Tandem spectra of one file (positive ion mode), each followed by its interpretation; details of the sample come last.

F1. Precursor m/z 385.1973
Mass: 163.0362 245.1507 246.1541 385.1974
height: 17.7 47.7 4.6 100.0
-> Likely formula C21H30O5 ([M+Na]+, ion C21H30NaO5+). (p = 0.72). Elutes at 324 s.
Candidates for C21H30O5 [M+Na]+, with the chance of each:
  6% Talarolutin A, CC1CC(=O)C2=C(O1)OC1(C)CCC3C(C)(C)C(O)CC(=O)C3(C)C1C2
  4% CC1CC(=O)C2=C(O1)OC1(C)CCC3(O)C(C)(C)CCC(=O)C3(C)C1C2
  90% other
Assigned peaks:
  163.0362: C7H8NaO3+
  245.1507: C14H22NaO2+
  385.1974: C21H30NaO5+ (precursor)

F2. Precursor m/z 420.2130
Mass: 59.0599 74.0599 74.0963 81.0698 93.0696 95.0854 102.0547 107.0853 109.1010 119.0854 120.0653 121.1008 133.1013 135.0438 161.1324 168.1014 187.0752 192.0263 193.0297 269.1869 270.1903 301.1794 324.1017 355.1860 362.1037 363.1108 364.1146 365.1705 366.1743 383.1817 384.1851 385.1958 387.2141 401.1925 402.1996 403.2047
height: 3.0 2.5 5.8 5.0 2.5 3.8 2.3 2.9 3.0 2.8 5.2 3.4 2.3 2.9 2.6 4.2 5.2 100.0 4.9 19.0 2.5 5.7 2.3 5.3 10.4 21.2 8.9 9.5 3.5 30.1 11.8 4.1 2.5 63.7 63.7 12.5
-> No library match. No formula scored well. By mass alone: 120.0653 C4H10NO3+, 74.0963 C4H12N+. Elutes at 324 s.

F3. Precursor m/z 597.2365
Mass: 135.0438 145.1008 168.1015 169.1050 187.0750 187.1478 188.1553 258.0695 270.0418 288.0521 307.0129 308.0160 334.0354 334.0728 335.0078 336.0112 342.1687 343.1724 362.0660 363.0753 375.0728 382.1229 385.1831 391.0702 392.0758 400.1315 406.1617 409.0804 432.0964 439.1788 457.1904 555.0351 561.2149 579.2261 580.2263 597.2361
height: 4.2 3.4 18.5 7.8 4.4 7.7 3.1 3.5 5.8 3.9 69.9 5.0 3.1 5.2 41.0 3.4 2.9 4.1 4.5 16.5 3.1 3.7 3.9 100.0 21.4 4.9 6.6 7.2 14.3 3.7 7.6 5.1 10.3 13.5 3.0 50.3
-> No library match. Candidate ion formulas, none certain: C30H37N4O7S+, score 0.17. Neutral losses: H2O to 579.2261, 2 H2O to 561.2149. Elutes at 324 s.

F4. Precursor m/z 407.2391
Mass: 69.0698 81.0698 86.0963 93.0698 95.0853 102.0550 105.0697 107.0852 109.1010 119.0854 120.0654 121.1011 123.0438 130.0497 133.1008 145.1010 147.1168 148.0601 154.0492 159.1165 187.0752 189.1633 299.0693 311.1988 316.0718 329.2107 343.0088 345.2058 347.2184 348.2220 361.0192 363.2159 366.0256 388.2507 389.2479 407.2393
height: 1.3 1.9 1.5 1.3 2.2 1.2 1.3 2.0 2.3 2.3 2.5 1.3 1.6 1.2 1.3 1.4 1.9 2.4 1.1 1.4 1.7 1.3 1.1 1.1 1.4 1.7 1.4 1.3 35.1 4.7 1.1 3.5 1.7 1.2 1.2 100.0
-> Best ion formula, uncertain: C21H36NaO6+. (p = 0.84). Elutes at 324 s.
Assigned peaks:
  81.0698: C6H9+
  95.0853: C7H11+
  107.0852: C8H11+
  109.1010: C8H13+
  119.0854: C9H11+
  123.0438: C7H7O2+
  147.1168: C11H15+
  187.0752: C12H11O2+
  329.2107: C21H29O3+ (H7NaO3 lost)
  347.2184: C19H32NaO4+ (C2H4O2 lost)
  407.2393: C21H36NaO6+ (precursor)

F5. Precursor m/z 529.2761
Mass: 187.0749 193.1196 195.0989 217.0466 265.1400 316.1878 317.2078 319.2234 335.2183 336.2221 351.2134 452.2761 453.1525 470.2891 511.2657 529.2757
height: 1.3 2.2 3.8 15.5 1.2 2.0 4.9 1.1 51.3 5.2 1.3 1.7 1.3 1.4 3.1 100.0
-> Likely formula C28H42O8 ([M+Na]+, ion C28H42NaO8+). (p = 0.81). Elutes at 325 s.
Assigned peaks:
  193.1196: C10H18NaO2+
  195.0989: C9H16NaO3+
  217.0466: C10H10NaO4+
  317.2078: C18H30NaO3+
  335.2183: C18H32NaO4+
  511.2657: C28H40NaO7+ (H2O lost)
  529.2757: C28H42NaO8+ (precursor)

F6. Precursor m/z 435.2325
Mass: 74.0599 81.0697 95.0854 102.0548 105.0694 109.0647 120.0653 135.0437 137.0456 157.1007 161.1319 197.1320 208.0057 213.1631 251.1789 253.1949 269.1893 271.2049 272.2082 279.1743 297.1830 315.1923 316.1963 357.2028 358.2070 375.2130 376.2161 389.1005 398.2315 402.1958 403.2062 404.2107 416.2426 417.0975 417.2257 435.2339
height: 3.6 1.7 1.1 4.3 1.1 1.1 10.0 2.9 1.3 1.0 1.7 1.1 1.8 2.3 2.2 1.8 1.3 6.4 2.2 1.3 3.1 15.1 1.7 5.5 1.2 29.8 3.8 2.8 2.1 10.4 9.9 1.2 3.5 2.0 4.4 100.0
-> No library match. No formula scored well. Neutral losses: CH4O to 403.2062. By mass alone: 161.1319 C12H17+, 120.0653 C4H10NO3+, 102.0548 C4H8NO2+, 81.0697 C6H9+, 74.0599 C3H8NO+. Elutes at 325 s.

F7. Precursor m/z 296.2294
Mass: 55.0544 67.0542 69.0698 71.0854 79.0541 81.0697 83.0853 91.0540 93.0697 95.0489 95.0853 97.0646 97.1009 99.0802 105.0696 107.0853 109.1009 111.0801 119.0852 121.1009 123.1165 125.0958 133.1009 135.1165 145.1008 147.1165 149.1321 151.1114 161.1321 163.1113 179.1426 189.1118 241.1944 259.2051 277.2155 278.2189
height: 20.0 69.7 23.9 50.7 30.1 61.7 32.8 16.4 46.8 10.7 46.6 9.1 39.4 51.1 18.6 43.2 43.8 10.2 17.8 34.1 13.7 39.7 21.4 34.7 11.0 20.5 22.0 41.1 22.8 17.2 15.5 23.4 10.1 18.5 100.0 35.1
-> The ion is C18H31O3+. The selected precursor is its M+1 isotope peak. (p = 0.97). Elutes at 326 s.

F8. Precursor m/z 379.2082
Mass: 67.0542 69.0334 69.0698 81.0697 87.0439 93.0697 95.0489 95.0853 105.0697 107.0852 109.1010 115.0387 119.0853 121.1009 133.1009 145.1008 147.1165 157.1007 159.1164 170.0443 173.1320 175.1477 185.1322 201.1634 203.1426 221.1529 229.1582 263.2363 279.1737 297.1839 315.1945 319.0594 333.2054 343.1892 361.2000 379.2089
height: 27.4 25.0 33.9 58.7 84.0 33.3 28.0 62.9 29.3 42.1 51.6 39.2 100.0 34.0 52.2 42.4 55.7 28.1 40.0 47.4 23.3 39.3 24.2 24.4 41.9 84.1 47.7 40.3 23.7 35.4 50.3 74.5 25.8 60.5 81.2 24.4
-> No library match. Candidate ion formulas, none certain: C19H32NaO6+, score 0.18. By mass alone: 173.1320 C13H17+, 170.0443 C7H8NO4+, 159.1164 C12H15+, 157.1007 C12H13+, 147.1165 C11H15+, 145.1008 C11H13+, 133.1009 C10H13+, 119.0853 C9H11+, 115.0387 C5H7O3+, 109.1010 C8H13+, 107.0852 C8H11+, 105.0697 C8H9+, 95.0853 C7H11+, 95.0489 C6H7O+, 93.0697 C7H9+, 87.0439 C4H7O2+, 81.0697 C6H9+, 69.0698 C5H9+, 69.0334 C4H5O+, 67.0542 C5H7+. Elutes at 326 s.

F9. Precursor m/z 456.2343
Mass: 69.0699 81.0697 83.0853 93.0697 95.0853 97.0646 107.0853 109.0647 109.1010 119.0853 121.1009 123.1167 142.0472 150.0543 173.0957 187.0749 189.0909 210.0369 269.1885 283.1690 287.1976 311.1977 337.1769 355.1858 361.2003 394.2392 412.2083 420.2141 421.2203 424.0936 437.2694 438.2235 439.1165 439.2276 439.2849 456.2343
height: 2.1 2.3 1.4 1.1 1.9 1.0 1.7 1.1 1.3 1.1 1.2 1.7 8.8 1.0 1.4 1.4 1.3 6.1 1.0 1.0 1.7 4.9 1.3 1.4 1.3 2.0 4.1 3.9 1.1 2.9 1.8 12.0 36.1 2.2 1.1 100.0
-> Likely formula C24H35NO6 ([M+Na]+, ion C24H35NNaO6+). (p = 0.88). Elutes at 327 s.
Assigned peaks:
  69.0699: C5H9+
  81.0697: C6H9+
  95.0853: C7H11+
  107.0853: C8H11+
  123.1167: C9H15+
  142.0472: C4H9NNaO3+
  210.0369: C7H9NNaO5+
  287.1976: C17H28NaO2+
  311.1977: C19H28NaO2+
  412.2083: C22H31NNaO5+ (C2H4O lost)
  438.2235: C24H33NNaO5+ (H2O lost)
  456.2343: C24H35NNaO6+ (precursor)

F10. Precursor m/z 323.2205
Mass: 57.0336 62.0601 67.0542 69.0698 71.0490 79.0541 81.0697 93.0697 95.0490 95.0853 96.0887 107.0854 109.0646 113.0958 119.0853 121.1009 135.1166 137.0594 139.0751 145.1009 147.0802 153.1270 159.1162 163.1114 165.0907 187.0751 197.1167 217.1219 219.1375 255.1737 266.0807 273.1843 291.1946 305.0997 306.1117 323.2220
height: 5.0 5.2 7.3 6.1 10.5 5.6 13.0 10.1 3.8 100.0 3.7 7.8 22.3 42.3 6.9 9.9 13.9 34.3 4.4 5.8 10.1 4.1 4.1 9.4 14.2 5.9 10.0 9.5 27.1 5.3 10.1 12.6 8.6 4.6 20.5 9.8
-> Best ion formula, uncertain: C19H31O4+. This scan alone may not settle the call. (p = 0.89). Elutes at 327 s.
Assigned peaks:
  57.0336: C3H5O+
  67.0542: C5H7+
  69.0698: C5H9+
  71.0490: C4H7O+
  79.0541: C6H7+
  81.0697: C6H9+
  93.0697: C7H9+
  95.0853: C7H11+
  107.0854: C8H11+
  109.0646: C7H9O+
  113.0958: C7H13O+
  119.0853: C9H11+
  135.1166: C10H15+
  137.0594: C8H9O2+
  139.0751: C8H11O2+
  145.1009: C11H13+
  147.0802: C10H11O+
  153.1270: C10H17O+
  159.1162: C12H15+
  163.1114: C11H15O+
  165.0907: C10H13O2+
  197.1167: C11H17O3+
  219.1375: C14H19O2+
  255.1737: C18H23O+ (CH8O3 lost)
  273.1843: C18H25O2+ (CH6O2 lost)
  291.1946: C18H27O3+ (CH4O lost)
  323.2220: C19H31O4+ (precursor)

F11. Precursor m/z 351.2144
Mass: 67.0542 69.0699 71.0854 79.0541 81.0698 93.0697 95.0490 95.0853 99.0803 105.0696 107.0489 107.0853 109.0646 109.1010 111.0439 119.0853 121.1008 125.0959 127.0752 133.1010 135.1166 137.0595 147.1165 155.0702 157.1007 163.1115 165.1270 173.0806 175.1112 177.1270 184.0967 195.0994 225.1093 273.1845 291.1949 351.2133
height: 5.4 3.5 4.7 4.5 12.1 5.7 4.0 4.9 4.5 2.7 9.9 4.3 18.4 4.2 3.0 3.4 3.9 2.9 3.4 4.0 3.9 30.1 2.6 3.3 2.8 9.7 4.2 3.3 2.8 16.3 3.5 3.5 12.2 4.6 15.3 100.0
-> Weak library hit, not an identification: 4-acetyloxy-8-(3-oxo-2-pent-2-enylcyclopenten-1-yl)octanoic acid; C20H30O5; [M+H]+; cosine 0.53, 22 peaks. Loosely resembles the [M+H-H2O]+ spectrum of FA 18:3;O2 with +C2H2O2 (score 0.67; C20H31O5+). No formula scored well. By mass alone: 173.0806 C8H13O4+, 165.1270 C11H17O+, 157.1007 C12H13+, 155.0702 C8H11O3+, 147.1165 C11H15+, 137.0595 C8H9O2+, 135.1166 C10H15+, 133.1010 C10H13+, 127.0752 C7H11O2+, 125.0959 C8H13O+, 119.0853 C9H11+, 111.0439 C6H7O2+, 109.1010 C8H13+, 109.0646 C7H9O+, 107.0853 C8H11+, 107.0489 C7H7O+, 105.0696 C8H9+, 99.0803 C6H11O+, 95.0853 C7H11+, 95.0490 C6H7O+, 93.0697 C7H9+, 81.0698 C6H9+, 79.0541 C6H7+, 71.0854 C5H11+, 69.0699 C5H9+, 67.0542 C5H7+. Elutes at 327 s.

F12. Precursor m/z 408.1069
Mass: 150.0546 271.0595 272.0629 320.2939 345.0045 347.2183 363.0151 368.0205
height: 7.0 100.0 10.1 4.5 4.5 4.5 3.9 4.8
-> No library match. Candidate ion formulas, none certain: C22H18NO7+, score 0.48; C20H20F2NO4S+, score 0.17. Elutes at 328 s.

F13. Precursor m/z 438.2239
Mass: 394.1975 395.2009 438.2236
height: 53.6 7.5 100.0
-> Likely formula C24H33NO5 ([M+Na]+, ion C24H33NNaO5+). (p = 0.96). Elutes at 328 s.
Assigned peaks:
  394.1975: C22H29NNaO4+ (C2H4O lost)
  438.2236: C24H33NNaO5+ (precursor)

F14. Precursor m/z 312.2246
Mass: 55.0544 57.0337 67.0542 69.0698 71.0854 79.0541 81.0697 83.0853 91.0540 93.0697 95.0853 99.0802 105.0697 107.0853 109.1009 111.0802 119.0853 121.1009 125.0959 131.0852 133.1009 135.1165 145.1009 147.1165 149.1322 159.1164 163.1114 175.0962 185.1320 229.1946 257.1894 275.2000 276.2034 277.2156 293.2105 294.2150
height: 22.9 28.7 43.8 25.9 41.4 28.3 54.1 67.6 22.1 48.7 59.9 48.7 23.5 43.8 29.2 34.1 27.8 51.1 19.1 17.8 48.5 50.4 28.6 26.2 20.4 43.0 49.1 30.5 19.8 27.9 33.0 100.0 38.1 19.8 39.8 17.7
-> Best ion formula, uncertain: C18H31O4+. The selected precursor is its M+1 isotope peak. (p = 0.88). Elutes at 329 s.

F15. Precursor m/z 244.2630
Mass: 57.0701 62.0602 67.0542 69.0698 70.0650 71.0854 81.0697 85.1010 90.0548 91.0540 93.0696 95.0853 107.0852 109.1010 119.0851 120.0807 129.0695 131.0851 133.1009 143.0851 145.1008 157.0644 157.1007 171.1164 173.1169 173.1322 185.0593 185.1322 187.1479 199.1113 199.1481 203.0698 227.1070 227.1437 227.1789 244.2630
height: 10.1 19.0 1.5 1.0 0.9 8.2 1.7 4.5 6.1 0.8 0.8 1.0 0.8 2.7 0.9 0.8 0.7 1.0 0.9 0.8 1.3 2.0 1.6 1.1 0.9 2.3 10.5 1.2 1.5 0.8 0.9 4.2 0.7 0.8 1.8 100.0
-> Likely formula C15H33NO ([M+H]+, ion C15H34NO+). (p = 0.76). Elutes at 329 s.
Candidates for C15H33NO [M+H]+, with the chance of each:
  14% 2-(tridecan-2-ylamino)ethanol, CCCCCCCCCCCC(C)NCCO
  86% other
Assigned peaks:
  57.0701: C4H9+
  62.0602: C2H8NO+
  67.0542: C5H7+
  69.0698: C5H9+
  70.0650: C4H8N+
  71.0854: C5H11+
  81.0697: C6H9+
  85.1010: C6H13+
  95.0853: C7H11+
  109.1010: C8H13+
  244.2630: C15H34NO+ (precursor)

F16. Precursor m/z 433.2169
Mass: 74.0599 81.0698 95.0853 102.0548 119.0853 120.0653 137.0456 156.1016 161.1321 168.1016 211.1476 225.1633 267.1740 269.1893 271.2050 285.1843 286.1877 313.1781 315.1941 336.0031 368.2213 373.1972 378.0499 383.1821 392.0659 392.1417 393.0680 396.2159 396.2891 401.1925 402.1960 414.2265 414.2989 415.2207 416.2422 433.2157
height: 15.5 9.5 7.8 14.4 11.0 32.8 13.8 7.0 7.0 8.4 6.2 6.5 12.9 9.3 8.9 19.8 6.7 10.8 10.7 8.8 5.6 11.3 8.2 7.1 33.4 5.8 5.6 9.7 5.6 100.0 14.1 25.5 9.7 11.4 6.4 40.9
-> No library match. No formula scored well. Neutral losses: C2H4O2 to 373.1972. By mass alone: 168.1016 C9H14NO2+, 161.1321 C12H17+, 156.1016 C8H14NO2+, 137.0456 C5H5N4O+, 120.0653 C4H10NO3+, 119.0853 C9H11+, 102.0548 C4H8NO2+, 95.0853 C7H11+, 81.0698 C6H9+, 74.0599 C3H8NO+. Elutes at 329 s.

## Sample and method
Sample origin: Alternaria
MS platform: Q Exactive
Method: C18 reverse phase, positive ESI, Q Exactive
Material: fungal culture extract
Extract: ethyl acetate
Time: 3 weeks
Project: Chemical and Genetic Fungal Diversity
